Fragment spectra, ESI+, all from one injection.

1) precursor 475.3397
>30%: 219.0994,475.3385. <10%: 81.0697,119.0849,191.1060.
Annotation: Tentative composition C27H48NaO5+. Confidence 0.81. Observed at 533 s.
Assigned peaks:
  m/z 81.0697 C6H9+
  m/z 191.1060 C12H15O2+
  m/z 219.0994 C11H16NaO3+
  m/z 475.3385 C27H48NaO5+ precursor

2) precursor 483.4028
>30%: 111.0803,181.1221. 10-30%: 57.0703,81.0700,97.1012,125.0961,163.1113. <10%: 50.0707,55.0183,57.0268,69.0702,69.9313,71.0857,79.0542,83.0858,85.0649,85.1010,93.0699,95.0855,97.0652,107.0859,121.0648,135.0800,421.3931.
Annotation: Likely formula C29H54O5 ([M+H]+, ion C29H55O5+). Confidence 0.72. Observed at 535 s.
Assigned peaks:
  m/z 57.0703 C4H9+
  m/z 69.0702 C5H9+
  m/z 71.0857 C5H11+
  m/z 81.0700 C6H9+
  m/z 83.0858 C6H11+
  m/z 85.0649 C5H9O+
  m/z 85.1010 C6H13+
  m/z 93.0699 C7H9+
  m/z 95.0855 C7H11+
  m/z 97.0652 C6H9O+
  m/z 97.1012 C7H13+
  m/z 107.0859 C8H11+
  m/z 111.0803 C7H11O+
  m/z 121.0648 C8H9O+
  m/z 125.0961 C8H13O+
  m/z 135.0800 C9H11O+
  m/z 163.1113 C11H15O+
  m/z 181.1221 C11H17O2+

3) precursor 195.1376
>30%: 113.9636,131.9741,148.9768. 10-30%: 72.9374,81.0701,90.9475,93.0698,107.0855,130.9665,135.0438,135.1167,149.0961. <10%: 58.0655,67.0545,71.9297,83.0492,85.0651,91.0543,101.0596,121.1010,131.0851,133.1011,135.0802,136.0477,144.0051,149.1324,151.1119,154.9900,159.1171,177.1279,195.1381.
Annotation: Likely formula C12H18O2 ([M+H]+, ion C12H19O2+). Much of the strong signal is not assigned to this ion. Observed at 538 s.

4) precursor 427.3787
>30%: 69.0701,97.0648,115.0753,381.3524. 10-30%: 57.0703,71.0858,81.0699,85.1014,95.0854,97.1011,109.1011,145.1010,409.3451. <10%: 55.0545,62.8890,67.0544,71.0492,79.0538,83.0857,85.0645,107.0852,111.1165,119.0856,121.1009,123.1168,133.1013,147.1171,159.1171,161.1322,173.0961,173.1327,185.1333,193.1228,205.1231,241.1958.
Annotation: Tentative composition C26H51O4+. Confidence 0.55. Observed at 540 s.
Assigned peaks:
  m/z 55.0545 C4H7+
  m/z 57.0703 C4H9+
  m/z 67.0544 C5H7+
  m/z 69.0701 C5H9+
  m/z 71.0492 C4H7O+
  m/z 71.0858 C5H11+
  m/z 79.0538 C6H7+
  m/z 81.0699 C6H9+
  m/z 83.0857 C6H11+
  m/z 85.0645 C5H9O+
  m/z 85.1014 C6H13+
  m/z 95.0854 C7H11+
  m/z 97.0648 C6H9O+
  m/z 97.1011 C7H13+
  m/z 107.0852 C8H11+
  m/z 109.1011 C8H13+
  m/z 111.1165 C8H15+
  m/z 115.0753 C6H11O2+
  m/z 119.0856 C9H11+
  m/z 121.1009 C9H13+
  m/z 123.1168 C9H15+
  m/z 133.1013 C10H13+
  m/z 145.1010 C11H13+
  m/z 147.1171 C11H15+
  m/z 159.1171 C12H15+
  m/z 161.1322 C12H17+
  m/z 173.1327 C13H17+
  m/z 185.1333 C14H17+
  m/z 193.1228 C12H17O2+

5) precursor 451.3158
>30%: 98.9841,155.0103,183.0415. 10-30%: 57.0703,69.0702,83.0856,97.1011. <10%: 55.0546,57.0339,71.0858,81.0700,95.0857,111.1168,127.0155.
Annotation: Probably LPA O-20:1, C23H47O6P, as [M+H]+. Confidence 0.74. Observed at 541 s.
Assigned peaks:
  m/z 55.0546 C4H7+
  m/z 57.0339 C3H5O+
  m/z 57.0703 C4H9+
  m/z 69.0702 C5H9+
  m/z 71.0858 C5H11+
  m/z 81.0700 C6H9+
  m/z 83.0856 C6H11+
  m/z 95.0857 C7H11+
  m/z 97.1011 C7H13+
  m/z 98.9841 H4O4P+
  m/z 127.0155 C2H8O4P+
  m/z 155.0103 C3H8O5P+
  m/z 183.0415 C5H12O5P+

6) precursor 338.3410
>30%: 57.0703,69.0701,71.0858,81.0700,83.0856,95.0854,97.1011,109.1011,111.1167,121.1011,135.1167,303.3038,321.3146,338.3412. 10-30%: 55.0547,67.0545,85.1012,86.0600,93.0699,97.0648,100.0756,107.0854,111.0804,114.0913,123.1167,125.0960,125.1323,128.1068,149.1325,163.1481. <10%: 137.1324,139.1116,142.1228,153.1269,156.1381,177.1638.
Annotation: Likely formula C22H43NO ([M+H]+, ion C22H44NO+). Class: Fatty Acyls. Confidence 0.95. Observed at 542 s.
Assigned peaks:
  m/z 55.0547 C4H7+
  m/z 57.0703 C4H9+
  m/z 67.0545 C5H7+
  m/z 69.0701 C5H9+
  m/z 71.0858 C5H11+
  m/z 81.0700 C6H9+
  m/z 83.0856 C6H11+
  m/z 85.1012 C6H13+
  m/z 86.0600 C4H8NO+
  m/z 93.0699 C7H9+
  m/z 95.0854 C7H11+
  m/z 97.0648 C6H9O+
  m/z 97.1011 C7H13+
  m/z 100.0756 C5H10NO+
  m/z 107.0854 C8H11+
  m/z 109.1011 C8H13+
  m/z 111.0804 C7H11O+
  m/z 111.1167 C8H15+
  m/z 114.0913 C6H12NO+
  m/z 121.1011 C9H13+
  m/z 123.1167 C9H15+
  m/z 125.0960 C8H13O+
  m/z 125.1323 C9H17+
  m/z 128.1068 C7H14NO+
  m/z 135.1167 C10H15+
  m/z 137.1324 C10H17+
  m/z 139.1116 C9H15O+ (loss of C13H29N)
  m/z 142.1228 C8H16NO+ (loss of C14H28)
  m/z 149.1325 C11H17+ (loss of C11H27NO)
  m/z 153.1269 C10H17O+ (loss of C12H27N)
  m/z 156.1381 C9H18NO+ (loss of C13H26)
  m/z 163.1481 C12H19+ (loss of C10H25NO)
  m/z 177.1638 C13H21+ (loss of C9H23NO)
  m/z 303.3038 C22H39+ (loss of H2O + NH3)
  m/z 321.3146 C22H41O+ (loss of NH3)
  m/z 338.3412 C22H44NO+ precursor

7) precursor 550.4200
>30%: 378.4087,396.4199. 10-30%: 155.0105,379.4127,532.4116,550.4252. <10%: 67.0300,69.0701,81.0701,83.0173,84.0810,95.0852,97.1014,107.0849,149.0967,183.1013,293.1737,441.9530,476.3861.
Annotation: Likely formula C29H60NO6P ([M+H]+, ion C29H61NO6P+). Confidence 0.89. Observed at 543 s.
Assigned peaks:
  m/z 81.0701 C6H9+
  m/z 84.0810 C5H10N+
  m/z 95.0852 C7H11+
  m/z 149.0967 C10H13O+
  m/z 155.0105 C3H8O5P+
  m/z 183.1013 C10H15O3+
  m/z 378.4087 C26H52N+ (loss of C3H9O6P)
  m/z 396.4199 C26H54NO+ (loss of C3H7O5P)
  m/z 476.3861 C26H55NO4P+ (loss of C3H6O2)
  m/z 532.4116 C29H59NO5P+ (loss of H2O)
  m/z 550.4252 C29H61NO6P+ precursor

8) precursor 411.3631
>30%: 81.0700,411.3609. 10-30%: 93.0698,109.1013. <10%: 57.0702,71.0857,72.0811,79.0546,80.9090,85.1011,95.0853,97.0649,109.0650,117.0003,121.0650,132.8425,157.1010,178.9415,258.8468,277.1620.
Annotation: Low-mass fragments fit 157.1010 C12H13+, 121.0650 C8H9O+, 109.1013 C8H13+, 109.0650 C7H9O+, 97.0649 C6H9O+, 95.0853 C7H11+, 93.0698 C7H9+, 85.1011 C6H13+, 81.0700 C6H9+, 79.0546 C6H7+, 72.0811 C4H10N+, 71.0857 C5H11+, 57.0702 C4H9+. Observed at 545 s.

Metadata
Organism: Homo sapiens
Instrument: Q Exactive
This injection: time: visit 1; method: C18 reverse phase, positive mode, Q Exactive; material: stool; treatment: sleep restriction/sleep loss; extract: ethanol-water (9:1)
Dataset: ONR Primary - Stool
